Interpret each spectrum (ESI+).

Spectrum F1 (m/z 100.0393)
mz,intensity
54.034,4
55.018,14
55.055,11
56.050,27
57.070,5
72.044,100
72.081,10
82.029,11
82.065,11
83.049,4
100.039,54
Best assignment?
Tentatively Succinimide, O=C1CCC(=O)N1 (C4H5NO2, [M+H]+). Eluted at 2 s.
Possible structures for C4H5NO2 [M+H]+ (probability): Succinimide, O=C1CCC(=O)N1: 0.56; 5-iminooxolan-2-one, N=C1CCC(=O)O1: 0.12; not listed: 0.32
Fragment ions: 54.034 = C3H4N+; 55.018 = C3H3O+; 56.050 = C3H6N+; 72.044 = C3H6NO+; 82.029 = C4H4NO+; 100.039 = C4H6NO2+ precursor

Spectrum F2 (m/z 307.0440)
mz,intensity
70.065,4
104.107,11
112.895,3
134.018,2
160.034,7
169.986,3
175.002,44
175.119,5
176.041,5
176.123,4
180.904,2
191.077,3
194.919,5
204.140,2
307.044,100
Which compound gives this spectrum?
Tentatively Inosine, O=c1nc[nH]c2c1ncn2C1OC(CO)C(O)C1O (C10H12N4O5, [M+K]+). This ion alone may not settle the call. Eluted at 17 s.
Fragment ions: 70.065 = C4H8N+; 160.034 = C4H6N3O4+; 169.986 = C4H5KNO4+; 175.002 = C5H4KN4O+; 307.044 = C10H12KN4O5+ precursor

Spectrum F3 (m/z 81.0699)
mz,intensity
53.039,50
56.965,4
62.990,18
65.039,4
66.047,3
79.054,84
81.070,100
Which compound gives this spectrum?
The ion is C6H9+. Eluted at 13 s.

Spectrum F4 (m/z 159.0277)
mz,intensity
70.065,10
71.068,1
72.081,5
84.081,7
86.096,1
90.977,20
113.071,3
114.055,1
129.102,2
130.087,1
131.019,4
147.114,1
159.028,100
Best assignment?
No annotation. Eluted at 16 s.

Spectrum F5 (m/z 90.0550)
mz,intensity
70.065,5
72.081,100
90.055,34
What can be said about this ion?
The ion is C3H8NO2+. Some main peaks are unassigned, so the spectrum may be mixed. Eluted at 23 s.

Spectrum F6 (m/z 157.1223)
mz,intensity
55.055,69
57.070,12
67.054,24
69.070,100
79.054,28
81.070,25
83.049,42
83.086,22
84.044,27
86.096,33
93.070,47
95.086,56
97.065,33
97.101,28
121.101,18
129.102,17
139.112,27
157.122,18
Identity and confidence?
Mass differences fit H2O to 139.112, 2 H2O to 121.101, C2H4O2 to 97.101. Small ions: 139.112 C9H15O+, 129.102 C6H13N2O+, 97.101 C7H13+, 97.065 C6H9O+, 95.086 C7H11+, 86.096 C5H12N+, 84.044 C4H6NO+, 83.086 C6H11+, 83.049 C5H7O+, 81.070 C6H9+, 69.070 C5H9+, 67.054 C5H7+, 57.070 C4H9+, 55.055 C4H7+. Commonly read as 86.096 (leucine or isoleucine immonium), 84.044 (glutamate or glutamine fragment), though other structures fit. Eluted at 2 s.

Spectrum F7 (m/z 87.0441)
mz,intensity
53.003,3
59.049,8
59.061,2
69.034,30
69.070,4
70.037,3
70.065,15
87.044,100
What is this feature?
Mass differences fit H2O to 69.034, CO to 59.049. Small ions: 69.034 C4H5O+, 59.049 C3H7O+. Eluted at 14 s.

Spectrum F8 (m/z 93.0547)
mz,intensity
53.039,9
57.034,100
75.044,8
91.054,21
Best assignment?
Tentatively Glycerol, OCC(O)CO (C3H8O3, [M+H]+). Class: Organooxygen compounds. Eluted at 30 s.
Possible structures for C3H8O3 [M+H]+ (probability): Glycerol, OCC(O)CO: 0.57; not listed: 0.43
Fragment ions: 57.034 = C3H5O+; 75.044 = C3H7O2+

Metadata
Organism: Mus musculus
Instrument: Q Exactive
Material: cecum tissue
Health: healthy
Time: 12 days post infection
Treatment: uninfected control
Method: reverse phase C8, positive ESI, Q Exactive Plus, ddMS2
Project: Mice GIMap Large-Intestine Positive
Accession: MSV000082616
